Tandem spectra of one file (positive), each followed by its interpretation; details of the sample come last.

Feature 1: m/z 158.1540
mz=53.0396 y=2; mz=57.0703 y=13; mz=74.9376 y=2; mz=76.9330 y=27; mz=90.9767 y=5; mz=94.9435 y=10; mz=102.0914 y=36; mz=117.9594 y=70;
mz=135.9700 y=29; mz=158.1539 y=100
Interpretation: Neutral losses: C4H8 to 102.0914. C9H20NO+; most likely C9H19NO as [M+H]+. No structure assigned. It comes off at 9.0 min.

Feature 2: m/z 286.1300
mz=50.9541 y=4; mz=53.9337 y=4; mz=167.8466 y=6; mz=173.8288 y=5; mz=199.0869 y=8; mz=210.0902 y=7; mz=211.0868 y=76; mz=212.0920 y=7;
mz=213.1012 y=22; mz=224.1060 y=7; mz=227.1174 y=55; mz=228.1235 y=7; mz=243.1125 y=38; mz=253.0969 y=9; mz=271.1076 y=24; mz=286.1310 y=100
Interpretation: Reads as metal adduct ion. It comes off at 8.8 min.

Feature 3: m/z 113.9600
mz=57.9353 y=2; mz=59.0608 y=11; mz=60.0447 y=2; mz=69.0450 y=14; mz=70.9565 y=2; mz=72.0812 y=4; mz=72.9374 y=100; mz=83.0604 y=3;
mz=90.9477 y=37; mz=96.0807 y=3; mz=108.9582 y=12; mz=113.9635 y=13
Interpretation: Reads as inorganic or metal-containing ion. It comes off at 9.0 min.

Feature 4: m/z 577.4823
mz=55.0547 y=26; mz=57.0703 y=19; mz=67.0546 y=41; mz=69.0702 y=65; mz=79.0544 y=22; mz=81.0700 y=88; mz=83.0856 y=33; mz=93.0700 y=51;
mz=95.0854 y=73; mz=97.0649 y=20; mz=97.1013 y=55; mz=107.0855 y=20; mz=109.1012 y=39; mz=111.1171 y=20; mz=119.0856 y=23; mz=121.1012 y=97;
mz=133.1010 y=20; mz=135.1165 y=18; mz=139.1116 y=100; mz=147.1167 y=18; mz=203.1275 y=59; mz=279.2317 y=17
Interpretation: Peaks explained: 139.1116 C9H15O+, 121.1012 C9H13+, 95.0854 C7H11+, 81.0700 C6H9+. A weak lead: FA 36:3;O4, C36H66O6, [M+H-H2O]+. It comes off at 8.9 min.

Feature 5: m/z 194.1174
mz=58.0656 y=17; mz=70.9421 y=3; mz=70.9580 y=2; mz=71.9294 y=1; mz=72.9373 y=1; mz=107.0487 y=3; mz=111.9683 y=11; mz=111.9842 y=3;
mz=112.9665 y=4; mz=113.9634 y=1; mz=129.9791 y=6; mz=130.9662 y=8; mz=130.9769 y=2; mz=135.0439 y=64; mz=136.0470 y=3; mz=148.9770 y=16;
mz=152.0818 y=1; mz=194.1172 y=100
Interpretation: Neutral losses: C3H9N to 135.0439. Tentatively (4-carboxyphenyl)methyl-trimethylazanium, C[N+](C)(C)Cc1ccc(C(=O)O)cc1 (C11H16NO2, [M]+). It comes off at 8.8 min.
Possible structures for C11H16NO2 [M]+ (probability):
  (4-carboxyphenyl)methyl-trimethylazanium, C[N+](C)(C)Cc1ccc(C(=O)O)cc1, p=0.53
  other, p=0.47

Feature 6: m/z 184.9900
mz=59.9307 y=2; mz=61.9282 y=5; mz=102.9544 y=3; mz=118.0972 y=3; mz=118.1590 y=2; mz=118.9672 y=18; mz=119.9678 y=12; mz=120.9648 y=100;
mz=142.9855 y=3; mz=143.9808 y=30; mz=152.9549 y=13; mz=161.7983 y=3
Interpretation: Reads as inorganic or metal-containing ion. It comes off at 8.8 min.

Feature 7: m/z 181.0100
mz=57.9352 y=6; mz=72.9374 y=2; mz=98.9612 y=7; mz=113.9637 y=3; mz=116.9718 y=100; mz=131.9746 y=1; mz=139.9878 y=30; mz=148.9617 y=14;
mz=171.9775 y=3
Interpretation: Reads as inorganic or metal-containing ion. It comes off at 9.0 min.

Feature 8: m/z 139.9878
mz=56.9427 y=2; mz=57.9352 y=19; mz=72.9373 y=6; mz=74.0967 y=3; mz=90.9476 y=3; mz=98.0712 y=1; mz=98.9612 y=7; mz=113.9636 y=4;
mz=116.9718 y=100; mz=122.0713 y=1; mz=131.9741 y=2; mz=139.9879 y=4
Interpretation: Reads as nickel adduct ion (NiC4H6N2+). It comes off at 9.0 min.

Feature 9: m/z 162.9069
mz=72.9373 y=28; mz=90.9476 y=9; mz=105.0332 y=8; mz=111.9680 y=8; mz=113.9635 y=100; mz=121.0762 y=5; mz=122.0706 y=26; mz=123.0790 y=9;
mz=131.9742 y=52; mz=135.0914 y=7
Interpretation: Reads as inorganic or metal-containing ion. It comes off at 9.0 min.

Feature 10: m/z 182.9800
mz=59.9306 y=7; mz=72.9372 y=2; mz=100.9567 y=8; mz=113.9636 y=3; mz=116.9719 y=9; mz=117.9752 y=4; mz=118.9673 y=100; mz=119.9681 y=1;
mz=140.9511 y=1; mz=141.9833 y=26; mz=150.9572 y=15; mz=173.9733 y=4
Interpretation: Reads as inorganic or metal-containing ion. It comes off at 8.8 min.

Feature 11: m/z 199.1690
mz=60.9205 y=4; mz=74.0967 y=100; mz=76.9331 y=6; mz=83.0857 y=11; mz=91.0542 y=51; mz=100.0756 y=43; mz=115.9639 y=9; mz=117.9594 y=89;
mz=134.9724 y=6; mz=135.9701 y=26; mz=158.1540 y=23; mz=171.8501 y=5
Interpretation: Peaks explained: 91.0542 C7H7+, 83.0857 C6H11+. C12H23O2+; most likely C12H22O2 as [M+H]+. No structure assigned. Much of the strong signal is not assigned to this ion. It comes off at 9.0 min.

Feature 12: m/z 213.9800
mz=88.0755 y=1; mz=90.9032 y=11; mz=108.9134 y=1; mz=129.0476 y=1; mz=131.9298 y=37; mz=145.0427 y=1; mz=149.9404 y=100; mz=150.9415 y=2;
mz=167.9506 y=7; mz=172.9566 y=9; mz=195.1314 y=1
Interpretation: Reads as inorganic or metal-containing ion. It comes off at 9.0 min.

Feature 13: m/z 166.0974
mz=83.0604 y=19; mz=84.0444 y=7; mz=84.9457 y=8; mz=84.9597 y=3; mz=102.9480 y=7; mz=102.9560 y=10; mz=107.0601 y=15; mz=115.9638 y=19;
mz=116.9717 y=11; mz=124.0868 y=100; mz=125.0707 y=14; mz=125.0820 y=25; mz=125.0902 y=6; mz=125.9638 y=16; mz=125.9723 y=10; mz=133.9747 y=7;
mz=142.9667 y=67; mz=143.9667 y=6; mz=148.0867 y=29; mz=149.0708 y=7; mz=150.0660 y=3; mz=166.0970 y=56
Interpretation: Neutral losses: H2O to 148.0867, C2H2O to 124.0868. C8H12N3O+; most likely C8H11N3O as [M+H]+. No structure assigned. It comes off at 8.8 min.

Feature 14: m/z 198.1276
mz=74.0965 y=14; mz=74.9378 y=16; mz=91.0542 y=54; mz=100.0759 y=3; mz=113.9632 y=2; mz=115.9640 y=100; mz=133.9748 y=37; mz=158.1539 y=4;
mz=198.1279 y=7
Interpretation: Ion formula C14H16N+; adduct and structure open. Much of the strong signal is not assigned to this ion. It comes off at 8.9 min.

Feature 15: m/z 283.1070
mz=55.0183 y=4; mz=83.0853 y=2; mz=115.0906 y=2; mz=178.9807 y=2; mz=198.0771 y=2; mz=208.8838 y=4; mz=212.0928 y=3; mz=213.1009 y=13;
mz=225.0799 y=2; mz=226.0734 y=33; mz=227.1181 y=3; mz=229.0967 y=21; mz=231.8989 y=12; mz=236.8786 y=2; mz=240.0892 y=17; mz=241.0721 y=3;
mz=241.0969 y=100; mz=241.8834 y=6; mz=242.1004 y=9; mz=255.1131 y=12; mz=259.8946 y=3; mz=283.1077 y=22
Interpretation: Neutral losses: CO to 255.1131, C2H2O to 241.0969. Ion formula probably C16H15N2O3+. This scan alone may not settle the call. It comes off at 8.7 min.

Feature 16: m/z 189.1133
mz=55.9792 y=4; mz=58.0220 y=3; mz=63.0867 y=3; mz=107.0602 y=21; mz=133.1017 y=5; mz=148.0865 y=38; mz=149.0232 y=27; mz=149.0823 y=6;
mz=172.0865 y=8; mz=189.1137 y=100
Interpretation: Neutral losses: NH3 to 172.0865. Ion formula C10H13N4+; adduct and structure open. This scan alone may not settle the call. It comes off at 8.7 min.

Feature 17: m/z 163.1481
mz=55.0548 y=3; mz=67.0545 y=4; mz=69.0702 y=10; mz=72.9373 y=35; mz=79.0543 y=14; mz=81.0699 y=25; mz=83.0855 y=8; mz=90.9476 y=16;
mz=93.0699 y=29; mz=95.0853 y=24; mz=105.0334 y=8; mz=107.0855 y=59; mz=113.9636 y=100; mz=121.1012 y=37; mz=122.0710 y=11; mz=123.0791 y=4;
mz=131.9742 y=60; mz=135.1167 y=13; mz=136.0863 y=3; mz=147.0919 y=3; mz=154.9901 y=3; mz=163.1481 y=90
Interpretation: Neutral losses: C2H4 to 135.1167, C3H6 to 121.1012, C4H8 to 107.0855, C5H8 to 95.0853. Ion formula C12H19+; adduct and structure open. It comes off at 9.0 min.

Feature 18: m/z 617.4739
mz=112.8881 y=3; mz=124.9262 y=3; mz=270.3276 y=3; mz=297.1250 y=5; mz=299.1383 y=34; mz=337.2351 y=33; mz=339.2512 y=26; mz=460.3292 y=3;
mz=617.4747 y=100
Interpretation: Ion formula probably C36H66NaO6+. This scan alone may not settle the call. It comes off at 8.8 min.

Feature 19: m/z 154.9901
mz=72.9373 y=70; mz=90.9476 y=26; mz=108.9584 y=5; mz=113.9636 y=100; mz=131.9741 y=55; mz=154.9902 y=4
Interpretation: Reads as inorganic or metal-containing ion. It comes off at 8.8 min.

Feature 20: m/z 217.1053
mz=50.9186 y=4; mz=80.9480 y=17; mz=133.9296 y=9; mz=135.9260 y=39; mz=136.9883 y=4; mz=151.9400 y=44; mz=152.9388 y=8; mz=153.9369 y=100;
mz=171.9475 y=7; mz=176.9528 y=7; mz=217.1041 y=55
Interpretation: Reads as inorganic or metal-containing ion. It comes off at 9.0 min.

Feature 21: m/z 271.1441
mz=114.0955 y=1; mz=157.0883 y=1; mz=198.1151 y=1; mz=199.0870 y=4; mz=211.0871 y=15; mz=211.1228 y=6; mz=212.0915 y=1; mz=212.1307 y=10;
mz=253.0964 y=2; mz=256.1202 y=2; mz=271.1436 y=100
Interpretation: Neutral losses: C2H4O2 to 211.1228. Ion formula probably C16H19N2O2+. This scan alone may not settle the call. It comes off at 8.9 min.

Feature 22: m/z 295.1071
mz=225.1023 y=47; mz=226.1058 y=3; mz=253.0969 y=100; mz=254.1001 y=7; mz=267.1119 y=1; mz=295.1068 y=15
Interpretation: Neutral losses: C2H2O to 253.0969. Fragment formulas: 253.0969 C15H13N2O2+, 225.1023 C14H13N2O+. Ion formula probably C17H15N2O3+. It comes off at 8.8 min.

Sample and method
Source: Homo sapiens
Acquired on: Q Exactive
Sample: sampling clock time: 11:15; material: blood plasma; clinical group: sleep deprivation; method: C18 positive mode Q Exactive; extract: methanol-water (4:1); time: Visit2
Project: ONR Primary - Human-Plasma
